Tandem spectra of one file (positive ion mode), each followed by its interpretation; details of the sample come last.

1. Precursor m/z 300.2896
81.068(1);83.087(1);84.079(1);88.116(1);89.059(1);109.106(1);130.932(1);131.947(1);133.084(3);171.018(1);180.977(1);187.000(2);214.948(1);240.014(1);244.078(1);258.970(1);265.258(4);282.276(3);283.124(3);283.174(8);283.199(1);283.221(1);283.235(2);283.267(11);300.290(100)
Composition C18H38NO2+; not identified further. Eluted at 152 s.

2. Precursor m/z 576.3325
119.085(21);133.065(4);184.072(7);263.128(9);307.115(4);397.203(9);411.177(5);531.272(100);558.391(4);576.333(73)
Neutral losses: C2H7N to 531.272. Fragments with one fitting formula: 119.085 C9H11+. Eluted at 163 s.

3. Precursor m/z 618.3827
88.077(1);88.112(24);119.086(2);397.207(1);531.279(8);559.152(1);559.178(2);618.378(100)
Fragments with one fitting formula: 119.086 C9H11+, 88.112 C5H14N+, 88.077 C4H10NO+. Ranked ion formulas (unconfirmed): C31H56NO11+ (score 0.08, explains 67%). Eluted at 161 s.

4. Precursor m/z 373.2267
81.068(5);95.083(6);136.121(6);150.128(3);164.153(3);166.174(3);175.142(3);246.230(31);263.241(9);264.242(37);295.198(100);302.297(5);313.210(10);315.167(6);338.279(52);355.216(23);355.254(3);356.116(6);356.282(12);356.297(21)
Tentative composition C19H33O7+. The call may need more than this one scan. Some main peaks are unassigned, so the spectrum may be mixed. Eluted at 138 s.

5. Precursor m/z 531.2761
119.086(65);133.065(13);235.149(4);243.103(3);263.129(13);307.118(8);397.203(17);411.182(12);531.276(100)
Tentative composition C33H39O6+. Another ion of the same compound would help confirm this. Eluted at 160 s.
Assigned peaks: 119.086: C9H11+; 133.065: C9H9O+; 235.149: C18H19+; 243.103: C15H15O3+; 263.129: C15H19O4+; 307.118: C16H19O6+; 397.203: C24H29O5+; 411.182: C24H27O6+; 531.276: C33H39O6+ precursor

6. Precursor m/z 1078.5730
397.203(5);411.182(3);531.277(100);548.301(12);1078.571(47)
Tentative composition C66H80NO12+. Another ion of the same compound would help confirm this. Some main peaks are unassigned, so the spectrum may be mixed. Eluted at 161 s.

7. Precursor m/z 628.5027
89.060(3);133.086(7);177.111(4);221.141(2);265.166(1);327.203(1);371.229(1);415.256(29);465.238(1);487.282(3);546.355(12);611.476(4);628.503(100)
Ion C32H70NO10+, likely [M+NH4]+ of C32H66O10; structure open. Likely class: Organooxygen compounds. Eluted at 136 s.
Chance of each structure for C32H66O10 [M+NH4]+: CCCCCCCCCCCCCCOCCOCCOCCOCCOCCOCCOCCOCCOCCO 0.44; CCCCCCCCCCCCC(C)OCCOCCOCCOCCOCCOCCOCCOCCOCCO (in silico) 0.03; none of these 0.53
Assigned peaks: 89.060: C4H9O2+; 133.086: C6H13O3+; 177.111: C8H17O4+; 371.229: C16H35O9+; 415.256: C18H39O10+; 611.476: C32H67O10+ (loss of NH3); 628.503: C32H70NO10+ precursor

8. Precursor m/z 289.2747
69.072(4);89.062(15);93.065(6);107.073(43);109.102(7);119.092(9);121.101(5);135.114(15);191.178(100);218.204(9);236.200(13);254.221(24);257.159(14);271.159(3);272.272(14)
Tentative composition C17H37O3+. This scan alone may not settle the call. Eluted at 140 s.

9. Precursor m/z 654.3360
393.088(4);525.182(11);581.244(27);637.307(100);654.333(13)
Tentatively CC(C)(C)c1ccc(OP2(=O)OCC3(CO2)COP(=O)(Oc2ccc(C(C)(C)C)cc2C(C)(C)C)OC3)c(C(C)(C)C)c1 (C33H50O8P2, [M+NH4]+). Eluted at 154 s.
Chance of each structure for C33H50O8P2 [M+NH4]+: CC(C)(C)c1ccc(OP2(=O)OCC3(CO2)COP(=O)(Oc2ccc(C(C)(C)C)cc2C(C)(C)C)OC3)c(C(C)(C)C)c1 0.63; none of these 0.37
Assigned peaks: 525.182: C25H35O8P2+; 581.244: C29H43O8P2+ (loss of C4H11N); 637.307: C33H51O8P2+ (loss of NH3); 654.333: C33H54NO8P2+ precursor

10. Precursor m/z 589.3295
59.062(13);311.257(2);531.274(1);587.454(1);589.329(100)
Tentative composition C35H45N2O6+. Another ion of the same compound would help confirm this. Eluted at 139 s.

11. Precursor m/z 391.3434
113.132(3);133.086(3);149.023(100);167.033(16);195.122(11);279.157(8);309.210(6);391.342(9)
Composition C22H47O5+; not identified further. Another ion of the same compound would help confirm this. Eluted at 160 s.

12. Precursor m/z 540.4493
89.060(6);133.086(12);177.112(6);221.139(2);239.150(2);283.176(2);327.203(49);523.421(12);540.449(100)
Ion C28H62NO8+, likely [M+NH4]+ of C28H58O8; structure open. Eluted at 150 s.
Chance of each structure for C28H58O8 [M+NH4]+: CCCCCCCCCCCCCCOCCOCCOCCOCCOCCOCCOCCO 0.26; CCCCCCCCCCCCC(C)OCCOCCOCCOCCOCCOCCOCCO (in silico) 0.06; none of these 0.68
Assigned peaks: 283.176: C12H27O7+; 327.203: C14H31O8+; 523.421: C28H59O8+ (loss of NH3); 540.449: C28H62NO8+ precursor

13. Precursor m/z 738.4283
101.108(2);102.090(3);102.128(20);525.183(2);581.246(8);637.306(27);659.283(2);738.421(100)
Fragments with one fitting formula: 102.128 C6H16N+, 101.108 C5H13N2+. Eluted at 159 s.

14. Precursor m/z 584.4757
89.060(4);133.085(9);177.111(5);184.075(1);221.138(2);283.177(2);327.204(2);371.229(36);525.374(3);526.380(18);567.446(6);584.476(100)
Tentatively CCCCCCCCCCCCCCOCCOCCOCCOCCOCCOCCOCCOCCO or a related isomer (C30H62O9, [M+NH4]+). Eluted at 139 s.
Chance of each structure for C30H62O9 [M+NH4]+: CCCCCCCCCCCCCCOCCOCCOCCOCCOCCOCCOCCOCCO 0.39; CCCCCCCCCCCCC(C)OCCOCCOCCOCCOCCOCCOCCOCCO (in silico) 0.05; none of these 0.56
Assigned peaks: 89.060: C4H9O2+; 133.085: C6H13O3+; 177.111: C8H17O4+; 221.138: C10H21O5+; 327.204: C14H31O8+; 371.229: C16H35O9+; 567.446: C30H63O9+ (loss of NH3); 584.476: C30H66NO9+ precursor

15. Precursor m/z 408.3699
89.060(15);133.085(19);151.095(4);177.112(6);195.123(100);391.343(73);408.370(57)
Tentatively 2-[2-[2-(2-tetradecoxyethoxy)ethoxy]ethoxy]ethanol, CCCCCCCCCCCCCCOCCOCCOCCOCCO or a related isomer (C22H46O5, [M+NH4]+). Likely class: Organooxygen compounds. Eluted at 157 s.
Chance of each structure for C22H46O5 [M+NH4]+: 2-[2-[2-(2-tetradecoxyethoxy)ethoxy]ethoxy]ethanol, CCCCCCCCCCCCCCOCCOCCOCCOCCO 0.51; none of these 0.49
Assigned peaks: 151.095: C6H15O4+; 195.123: C8H19O5+; 391.343: C22H47O5+ (loss of NH3); 408.370: C22H50NO5+ precursor

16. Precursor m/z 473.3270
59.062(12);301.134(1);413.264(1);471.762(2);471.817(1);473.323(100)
Tentative composition C24H50KO6+. Another ion of the same compound would help confirm this. Eluted at 153 s.

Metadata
Species: Mus musculus
Sample metadata: strain: C57BL/6; treatment: high-fat diet plus streptozotocin, diet reversed to control; time: 24 weeks of age; material: plasma
Dataset: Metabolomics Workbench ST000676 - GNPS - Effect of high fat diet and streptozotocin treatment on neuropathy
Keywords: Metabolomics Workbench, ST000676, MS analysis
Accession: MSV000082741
